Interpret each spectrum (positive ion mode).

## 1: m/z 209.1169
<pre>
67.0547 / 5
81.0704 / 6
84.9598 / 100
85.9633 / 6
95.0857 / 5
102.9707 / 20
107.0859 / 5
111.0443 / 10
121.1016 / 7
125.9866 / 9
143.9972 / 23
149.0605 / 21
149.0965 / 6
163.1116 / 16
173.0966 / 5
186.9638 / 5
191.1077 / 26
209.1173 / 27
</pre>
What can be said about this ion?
Composition C12H17O3+; not identified further. Much of the strong signal is not assigned to this ion. Observed at 212 s.

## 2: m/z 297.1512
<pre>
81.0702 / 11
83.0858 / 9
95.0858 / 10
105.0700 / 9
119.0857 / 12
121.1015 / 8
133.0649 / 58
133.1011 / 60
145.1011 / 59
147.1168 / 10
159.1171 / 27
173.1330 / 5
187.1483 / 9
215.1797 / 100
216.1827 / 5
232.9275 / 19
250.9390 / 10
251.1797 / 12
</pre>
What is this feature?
Ranked ion formulas (unconfirmed): C16H25O3S+, score 0.57. Assuming C16H25O3S+: main product ions: 215.1797 C16H23+, 187.1483 C14H19+, 173.1330 C13H17+, 159.1171 C12H15+, 147.1168 C11H15+, 145.1011 C11H13+, 133.1011 C10H13+, 133.0649 C9H9O+, 121.1015 C9H13+, 119.0857 C9H11+, 105.0700 C8H9+, 95.0858 C7H11+, 83.0858 C6H11+, 81.0702 C6H9+. Observed at 219 s.

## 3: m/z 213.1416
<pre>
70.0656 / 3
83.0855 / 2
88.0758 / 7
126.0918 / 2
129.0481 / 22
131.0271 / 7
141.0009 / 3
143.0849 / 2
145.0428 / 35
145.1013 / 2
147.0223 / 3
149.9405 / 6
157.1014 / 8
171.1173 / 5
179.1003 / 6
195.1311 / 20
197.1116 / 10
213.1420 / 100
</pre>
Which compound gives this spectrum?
Mass differences fit H2O to 195.1311. By mass alone: 83.0855 C6H11+, 70.0656 C4H8N+. Observed at 216 s.

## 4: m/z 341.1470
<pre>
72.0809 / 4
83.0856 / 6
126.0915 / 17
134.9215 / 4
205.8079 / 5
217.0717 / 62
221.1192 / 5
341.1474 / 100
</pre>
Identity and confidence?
Best ion formula, uncertain: C17H22N2NaO4+. This scan alone may not settle the call. Estimated probability 0.80. Observed at 211 s.
Fragment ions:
  72.0809: C4H10N+
  83.0856: C6H11+
  126.0915: C7H12NO+
  217.0717: C10H12NNaO3+•
  341.1474: precursor

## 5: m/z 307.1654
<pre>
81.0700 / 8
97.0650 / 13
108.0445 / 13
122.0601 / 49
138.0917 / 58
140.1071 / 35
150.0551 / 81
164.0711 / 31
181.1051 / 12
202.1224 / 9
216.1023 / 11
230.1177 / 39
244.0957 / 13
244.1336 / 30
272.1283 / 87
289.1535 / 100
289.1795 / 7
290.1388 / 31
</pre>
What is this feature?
Composition C16H23N2O4+; not identified further. Estimated probability 0.98. Observed at 211 s.
Fragment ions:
  81.0700: C6H9+
  97.0650: C6H9O+
  108.0445: C6H6NO+
  122.0601: C7H8NO+
  138.0917: C8H12NO+
  140.1071: C8H14NO+
  150.0551: C8H8NO2+
  164.0711: C9H10NO2+
  202.1224: C13H16NO+
  216.1023: C13H14NO2+
  230.1177: C14H16NO2+
  244.1336: C15H18NO2+
  272.1283: C16H18NO3+
  290.1388: C16H20NO4+

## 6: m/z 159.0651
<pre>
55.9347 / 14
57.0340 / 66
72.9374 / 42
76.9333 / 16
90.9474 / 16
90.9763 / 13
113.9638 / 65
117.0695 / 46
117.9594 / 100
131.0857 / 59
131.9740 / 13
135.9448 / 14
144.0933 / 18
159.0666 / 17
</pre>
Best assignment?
Best ion formula, uncertain: C7H11O4+. This scan alone may not settle the call. Observed at 213 s.

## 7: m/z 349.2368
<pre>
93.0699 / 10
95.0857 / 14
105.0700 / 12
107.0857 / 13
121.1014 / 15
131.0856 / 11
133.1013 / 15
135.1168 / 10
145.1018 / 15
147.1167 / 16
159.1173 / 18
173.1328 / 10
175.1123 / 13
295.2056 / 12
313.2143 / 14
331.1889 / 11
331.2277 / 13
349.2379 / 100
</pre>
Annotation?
Likely Alfadolone, CC12CC(=O)C3C(CCC4CC(O)CCC43C)C1CCC2C(=O)CO or a close isomer (C21H32O4, [M+H]+). Estimated probability 0.82. Observed at 216 s.
Fragment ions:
  93.0699: C7H9+
  95.0857: C7H11+
  105.0700: C8H9+
  107.0857: C8H11+
  121.1014: C9H13+
  131.0856: C10H11+
  133.1013: C10H13+
  135.1168: C10H15+
  145.1018: C11H13+
  147.1167: C11H15+
  159.1173: C12H15+
  173.1328: C13H17+
  175.1123: C12H15O+
  295.2056: C21H27O+
  331.2277: C21H31O3+
  349.2379: precursor
Candidates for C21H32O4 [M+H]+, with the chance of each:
  45% Alfadolone, CC12CC(=O)C3C(CCC4CC(O)CCC43C)C1CCC2C(=O)CO
  11% CC(O)C1CCC2C3=CC(=O)C4CC(O)C(O)CC4(C)C3CCC21C
  8% CC(=O)C1(O)CCC2C3CCC4CC(O)CCC4(C)C3C(=O)CC21C
  7% CC(=O)C1CCC2C3CCC4CC(O)C(O)CC4(C)C3C(=O)CC12C
  5% CC1(O)CCC2C(C1)C(=O)CC1C2CCC2(C)C(C(=O)CO)CCC12
  24% none of these

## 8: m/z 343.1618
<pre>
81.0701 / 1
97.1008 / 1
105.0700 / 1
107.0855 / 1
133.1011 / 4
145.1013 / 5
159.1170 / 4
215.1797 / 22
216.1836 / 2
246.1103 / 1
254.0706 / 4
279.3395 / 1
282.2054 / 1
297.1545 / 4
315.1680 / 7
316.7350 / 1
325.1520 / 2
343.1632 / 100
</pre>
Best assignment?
Best ion formula, uncertain: C17H24N2NaO4+. This scan alone may not settle the call. Estimated probability 0.86. Observed at 219 s.
Fragment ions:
  81.0701: C6H9+
  97.1008: C7H13+
  105.0700: C8H9+
  107.0855: C8H11+
  133.1011: C10H13+
  145.1013: C11H13+
  159.1170: C12H15+
  215.1797: C16H23+
  246.1103: C12H17NNaO3+
  315.1680: C16H24N2NaO3+
  325.1520: C17H22N2NaO3+
  343.1632: precursor

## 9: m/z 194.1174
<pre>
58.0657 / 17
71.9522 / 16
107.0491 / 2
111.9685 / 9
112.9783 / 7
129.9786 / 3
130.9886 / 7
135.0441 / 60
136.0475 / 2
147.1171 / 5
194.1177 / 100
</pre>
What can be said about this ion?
Likely formula C11H16NO2 ([M]+, ion C11H16NO2+). Estimated probability 0.81. Observed at 222 s.
Fragment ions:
  58.0657: C3H8N+
  135.0441: C8H7O2+
  194.1177: precursor
Candidates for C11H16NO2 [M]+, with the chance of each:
  48% (4-carboxyphenyl)methyl-trimethylazanium, C[N+](C)(C)Cc1ccc(C(=O)O)cc1
  3% (3-carboxyphenyl)methyl-trimethylazanium, C[N+](C)(C)Cc1cccc(C(=O)O)c1
  49% none of these

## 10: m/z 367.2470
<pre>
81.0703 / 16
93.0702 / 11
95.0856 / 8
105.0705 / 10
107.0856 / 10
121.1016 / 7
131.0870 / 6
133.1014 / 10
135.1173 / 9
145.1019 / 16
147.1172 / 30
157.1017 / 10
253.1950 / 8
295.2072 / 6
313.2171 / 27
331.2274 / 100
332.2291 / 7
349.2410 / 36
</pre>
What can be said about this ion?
Likely formula C21H34O5 ([M+H]+, ion C21H35O5+). Likely class: Steroids and steroid derivatives. Estimated probability 0.79. Observed at 210 s.
Fragment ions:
  81.0703: C6H9+
  93.0702: C7H9+
  95.0856: C7H11+
  105.0705: C8H9+
  107.0856: C8H11+
  121.1016: C9H13+
  133.1014: C10H13+
  135.1173: C10H15+
  145.1019: C11H13+
  147.1172: C11H15+
  157.1017: C12H13+
  253.1950: C19H25+
  295.2072: C21H27O+
  313.2171: C21H29O2+
  331.2274: C21H31O3+
Candidates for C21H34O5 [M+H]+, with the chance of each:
  32% Cortolone, CC12CCC(O)CC1CCC1C2C(=O)CC2(C)C1CCC2(O)C(O)CO
  5% 15(R)-15-methyl Prostaglandin D2, CCCCCC(C)(O)C=CC1C(=O)CC(O)C1CC=CCCCC(=O)O
  63% none of these

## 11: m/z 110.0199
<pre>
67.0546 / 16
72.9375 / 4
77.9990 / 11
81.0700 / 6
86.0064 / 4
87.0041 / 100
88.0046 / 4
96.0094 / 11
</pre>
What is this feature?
Not annotated. Observed at 218 s.

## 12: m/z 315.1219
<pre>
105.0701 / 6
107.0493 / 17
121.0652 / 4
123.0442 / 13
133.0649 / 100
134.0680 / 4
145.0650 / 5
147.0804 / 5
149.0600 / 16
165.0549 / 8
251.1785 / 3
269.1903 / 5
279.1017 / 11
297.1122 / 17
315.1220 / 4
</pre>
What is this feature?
Tentatively 6-Hydroxyenterolactone, O=C1OCC(Cc2cccc(O)c2)C1Cc1cc(O)ccc1O or a related isomer (C18H18O5, [M+H]+). Likely class: Furanoid lignans. Estimated probability 0.52. Observed at 216 s.
Fragment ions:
  105.0701: C8H9+
  107.0493: C7H7O+
  123.0442: C7H7O2+
  133.0649: C9H9O+
  145.0650: C10H9O+
  147.0804: C10H11O+
  149.0600: C9H9O2+
  165.0549: C9H9O3+
  279.1017: C18H15O3+
  297.1122: C18H17O4+
  315.1220: precursor
Candidates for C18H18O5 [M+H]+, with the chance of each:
  26% 5-Hydroxyenterolactone, O=C1OCC(Cc2cccc(O)c2)C1Cc1cc(O)cc(O)c1
  10% 4'-Hydroxyenterolactone, O=C1OCC(Cc2ccc(O)c(O)c2)C1Cc1cccc(O)c1
  8% 4-Hydroxyenterolactone, O=C1OCC(Cc2cccc(O)c2)C1Cc1ccc(O)c(O)c1
  4% 6'-Hydroxyenterolactone, O=C1OCC(Cc2cc(O)ccc2O)C1Cc1cccc(O)c1
  4% 6-Hydroxyenterolactone, O=C1OCC(Cc2cccc(O)c2)C1Cc1cc(O)ccc1O
  48% none of these

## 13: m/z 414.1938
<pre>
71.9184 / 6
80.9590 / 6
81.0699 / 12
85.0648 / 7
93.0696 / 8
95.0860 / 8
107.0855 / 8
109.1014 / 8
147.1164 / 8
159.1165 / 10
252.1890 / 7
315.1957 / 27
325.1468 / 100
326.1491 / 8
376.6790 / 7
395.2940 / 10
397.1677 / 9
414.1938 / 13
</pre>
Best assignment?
Best ion formula, uncertain: C20H32NO6S+. This scan alone may not settle the call. Estimated probability 0.73. Observed at 212 s.
Fragment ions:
  81.0699: C6H9+
  85.0648: C5H9O+
  93.0696: C7H9+
  95.0860: C7H11+
  107.0855: C8H11+
  109.1014: C8H13+
  147.1164: C11H15+
  159.1165: C12H15+
  315.1957: C20H27O3+
  325.1468: C17H25O4S+
  397.1677: C20H29O6S+
  414.1938: precursor

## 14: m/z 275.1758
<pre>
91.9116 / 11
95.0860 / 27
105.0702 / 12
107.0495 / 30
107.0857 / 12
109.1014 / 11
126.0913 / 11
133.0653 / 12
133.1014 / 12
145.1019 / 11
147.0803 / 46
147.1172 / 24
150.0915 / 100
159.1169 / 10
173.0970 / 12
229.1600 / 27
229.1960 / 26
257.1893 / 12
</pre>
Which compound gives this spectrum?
Ranked ion formulas (unconfirmed): C16H23N2O2+, score 0.14. By mass alone: 159.1169 C12H15+, 150.0915 C9H12NO+, 147.1172 C11H15+, 145.1019 C11H13+, 133.1014 C10H13+, 126.0913 C7H12NO+, 109.1014 C8H13+, 107.0857 C8H11+, 107.0495 C7H7O+, 105.0702 C8H9+, 95.0860 C7H11+. Observed at 221 s.

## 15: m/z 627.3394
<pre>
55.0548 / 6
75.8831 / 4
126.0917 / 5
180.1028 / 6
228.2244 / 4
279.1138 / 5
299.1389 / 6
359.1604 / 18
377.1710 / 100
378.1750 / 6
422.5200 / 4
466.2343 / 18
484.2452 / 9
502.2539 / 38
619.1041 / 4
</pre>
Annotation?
Best ion formula, uncertain: C33H47N4O8+. Estimated probability 0.63. Observed at 223 s.
Fragment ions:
  55.0548: C4H7+
  126.0917: C7H12NO+
  180.1028: C10H14NO2+
  279.1138: C17H15N2O2+
  299.1389: C17H19N2O3+
  359.1604: C19H23N2O5+
  377.1710: C19H25N2O6+
  466.2343: C26H32N3O5+
  484.2452: C26H34N3O6+
  502.2539: C26H36N3O7+

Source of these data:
Organism or sample type: Rattus norvegicus
Instrument: Q Exactive
Preparation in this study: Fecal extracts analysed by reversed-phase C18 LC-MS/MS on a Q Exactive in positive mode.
Treatment: control diet
Material: feces
Setting: normal light-dark cycle
Title: ONR Primary - Rat - fecal
